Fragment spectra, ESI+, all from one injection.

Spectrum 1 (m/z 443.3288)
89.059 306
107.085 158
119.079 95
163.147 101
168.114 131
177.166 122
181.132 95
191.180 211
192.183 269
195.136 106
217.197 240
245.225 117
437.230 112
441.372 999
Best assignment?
Small ions: 89.059 C4H9O2+. Often a marker: 89.059 (polyethylene glycol unit); isomers are possible. No formula scored well. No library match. RT 407 s.

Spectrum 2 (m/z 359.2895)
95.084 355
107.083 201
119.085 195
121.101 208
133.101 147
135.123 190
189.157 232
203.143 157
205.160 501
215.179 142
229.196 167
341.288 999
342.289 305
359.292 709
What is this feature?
Ion formula probably C24H39O2+. A better scan would help confirm this. RT 407 s.

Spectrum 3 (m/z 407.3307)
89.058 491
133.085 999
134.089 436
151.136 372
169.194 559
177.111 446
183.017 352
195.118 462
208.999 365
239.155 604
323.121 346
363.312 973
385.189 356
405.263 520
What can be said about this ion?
Small ions: 169.194 C12H25+, 89.058 C4H9O2+. Often a marker: 89.058 (polyethylene glycol unit); isomers are possible. No formula scored well. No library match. RT 404 s.

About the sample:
Organism or sample type: Homo sapiens
MS platform: maXis
Preparation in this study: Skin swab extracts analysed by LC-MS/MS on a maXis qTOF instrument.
Run details: material: skin swab extract
Dataset: skin swabs
Tags: skin swabs, lesions
MassIVE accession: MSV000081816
